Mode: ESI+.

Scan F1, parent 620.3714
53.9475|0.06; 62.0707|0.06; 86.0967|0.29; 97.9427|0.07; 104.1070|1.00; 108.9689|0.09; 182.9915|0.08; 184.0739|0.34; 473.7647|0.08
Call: Tentative composition C34H55NO7P+. Eluted at 405 s.
Annotated peaks: 86.0967 C5H12N+; 104.1070 C5H14NO+; 108.9689 CH2O4P+; 184.0739 C5H15NO4P+
Candidates, with the chance of each: 10% Cc1ccc(C(=O)c2ccc(CCCCCCCCCCCCOCC(O)COP(=O)(O)OCC[N+](C)(C)C)cc2)cc1 as [M]+; 5% Cc1ccc(C(=O)c2ccc(CCCCCCCCCCCCOCC(O)COP(=O)([O-])OCC[N+](C)(C)C)cc2)cc1 as [M+H]+; 85% something else

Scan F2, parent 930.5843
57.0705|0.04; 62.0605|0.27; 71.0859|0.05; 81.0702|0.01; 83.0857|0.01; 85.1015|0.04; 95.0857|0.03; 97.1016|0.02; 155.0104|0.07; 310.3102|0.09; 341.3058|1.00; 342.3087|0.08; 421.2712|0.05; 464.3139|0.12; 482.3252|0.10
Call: Fragments with one fitting formula: 71.0859 C5H11+, 62.0605 C2H8NO+. Eluted at 407 s.

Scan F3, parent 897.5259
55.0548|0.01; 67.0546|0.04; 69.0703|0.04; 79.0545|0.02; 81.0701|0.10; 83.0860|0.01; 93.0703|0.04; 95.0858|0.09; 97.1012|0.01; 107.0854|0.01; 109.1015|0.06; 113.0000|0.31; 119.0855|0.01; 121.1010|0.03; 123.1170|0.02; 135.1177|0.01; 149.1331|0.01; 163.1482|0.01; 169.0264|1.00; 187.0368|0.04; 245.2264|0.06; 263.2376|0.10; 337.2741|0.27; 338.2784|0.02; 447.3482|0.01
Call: Ion C44H83O14P2+, likely [2M+H]+ of C22H41O7P; structure open. This ion alone may not settle the call. Eluted at 406 s.
Annotated peaks: 81.0701 C6H9+; 95.0858 C7H11+; 109.1015 C8H13+; 113.0000 CH6O4P+; 169.0264 C4H10O5P+; 187.0368 C4H12O6P+; 245.2264 C18H29+; 263.2376 C18H31O+; 337.2741 C21H37O3+

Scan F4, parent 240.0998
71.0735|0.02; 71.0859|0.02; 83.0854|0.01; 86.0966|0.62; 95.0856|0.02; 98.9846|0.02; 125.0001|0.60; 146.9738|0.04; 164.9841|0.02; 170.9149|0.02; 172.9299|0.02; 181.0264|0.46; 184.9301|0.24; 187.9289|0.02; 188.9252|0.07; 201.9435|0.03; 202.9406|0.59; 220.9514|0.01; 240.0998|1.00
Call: Tentative composition C8H19NO5P+. Eluted at 405 s.
Annotated peaks: 86.0966 C5H12N+ (loss of C3H7O5P); 125.0001 C2H6O4P+ (loss of C6H13NO); 181.0264 C5H10O5P+ (loss of C3H9N); 240.0998 precursor
Candidates, with the chance of each: 24% Glycero-3-phosphocholine, C[N+](C)(C)CCOP(=O)([O-])OCC(O)CO as [M+H-H2O]+; 10% C[N+](C)(C)CCOP(=O)(O)OCCC=O as [M]+; 4% 2-oxopropyl 2-(trimethylazaniumyl)ethyl phosphate, CC(=O)COP(=O)([O-])OCC[N+](C)(C)C as [M]+; 3% CCC(=O)OP(=O)(O)OCC[N+](C)(C)C as [M]+ (in silico); 59% something else

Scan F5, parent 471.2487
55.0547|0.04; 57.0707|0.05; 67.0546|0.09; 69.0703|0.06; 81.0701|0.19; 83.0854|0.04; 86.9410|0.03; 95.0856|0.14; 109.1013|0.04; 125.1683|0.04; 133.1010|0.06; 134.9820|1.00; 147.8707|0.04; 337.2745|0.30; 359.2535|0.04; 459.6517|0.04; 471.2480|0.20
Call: Tentatively CCCCCC=CCC=CCCCCCCCC(=O)OCC(O)COP(=O)(O)OC or a related isomer (C22H41O7P, [M+Na]+). Eluted at 402 s.
Annotated peaks: 57.0707 C4H9+; 67.0546 C5H7+; 69.0703 C5H9+; 81.0701 C6H9+; 95.0856 C7H11+; 109.1013 C8H13+; 133.1010 C10H13+; 134.9820 CH5NaO4P+; 337.2745 C21H37O3+ (loss of CH4NaO4P); 471.2480 precursor
Candidates for C22H41O7P [M+Na]+, with the chance of each: 53% CCCCCC=CCC=CCCCCCCCC(=O)OCC(O)COP(=O)(O)OC; 6% CCCCCC=CCC=CCCCCCCCC(=O)OC(CO)COP(=O)(O)OC (in silico); 41% something else

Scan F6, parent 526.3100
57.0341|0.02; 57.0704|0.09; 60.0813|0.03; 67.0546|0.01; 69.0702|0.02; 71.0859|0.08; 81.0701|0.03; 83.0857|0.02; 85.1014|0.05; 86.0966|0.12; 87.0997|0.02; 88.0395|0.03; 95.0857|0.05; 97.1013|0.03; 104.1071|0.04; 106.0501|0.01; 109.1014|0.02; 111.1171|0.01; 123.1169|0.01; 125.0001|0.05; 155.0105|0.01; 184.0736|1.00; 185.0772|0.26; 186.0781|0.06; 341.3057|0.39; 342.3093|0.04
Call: Fragments with one fitting formula: 86.0966 C5H12N+, 85.1014 C6H13+, 71.0859 C5H11+, 57.0704 C4H9+. Eluted at 403 s.

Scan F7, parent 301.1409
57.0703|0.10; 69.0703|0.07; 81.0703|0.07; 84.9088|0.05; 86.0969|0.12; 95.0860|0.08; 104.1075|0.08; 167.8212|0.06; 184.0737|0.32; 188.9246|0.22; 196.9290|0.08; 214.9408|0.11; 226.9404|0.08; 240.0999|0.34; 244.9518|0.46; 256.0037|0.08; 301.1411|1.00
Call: Fragments with one fitting formula: 104.1075 C5H14NO+, 95.0860 C7H11+, 86.0969 C5H12N+, 81.0703 C6H9+, 69.0703 C5H9+, 57.0703 C4H9+. Commonly read as 104.1075 (choline), though other structures fit. Eluted at 403 s.

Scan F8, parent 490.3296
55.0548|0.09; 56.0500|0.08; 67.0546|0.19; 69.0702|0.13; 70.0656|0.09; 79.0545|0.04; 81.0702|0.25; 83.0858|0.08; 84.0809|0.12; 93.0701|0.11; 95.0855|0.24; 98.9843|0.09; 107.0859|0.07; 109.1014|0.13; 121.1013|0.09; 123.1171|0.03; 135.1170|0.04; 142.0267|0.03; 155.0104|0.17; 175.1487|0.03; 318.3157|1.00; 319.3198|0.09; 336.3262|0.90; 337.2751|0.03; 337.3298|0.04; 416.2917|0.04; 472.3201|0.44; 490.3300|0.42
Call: Tentatively the lipid LPE O-20:3 (C25H48NO6P, [M+H]+). Eluted at 402 s.
Annotated peaks: 55.0548 C4H7+; 56.0500 C3H6N+; 67.0546 C5H7+; 69.0702 C5H9+; 70.0656 C4H8N+; 81.0702 C6H9+; 83.0858 C6H11+; 84.0809 C5H10N+; 93.0701 C7H9+; 95.0855 C7H11+; 98.9843 H4O4P+; 107.0859 C8H11+; 109.1014 C8H13+; 121.1013 C9H13+; 135.1170 C10H15+; 155.0104 C3H8O5P+; 318.3157 C22H40N+ (loss of C3H9O6P); 336.3262 C22H42NO+ (loss of C3H7O5P); 416.2917 C22H43NO4P+ (loss of C3H6O2); 472.3201 C25H47NO5P+ (loss of H2O); 490.3300 precursor

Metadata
Source: Mus musculus
Instrument: Q Exactive
Study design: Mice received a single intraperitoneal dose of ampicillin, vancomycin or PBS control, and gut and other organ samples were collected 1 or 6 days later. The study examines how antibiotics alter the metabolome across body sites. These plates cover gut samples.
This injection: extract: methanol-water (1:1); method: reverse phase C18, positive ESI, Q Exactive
Study: ABX 3D Mouse Plates 1-16
Keywords: 3DMouse
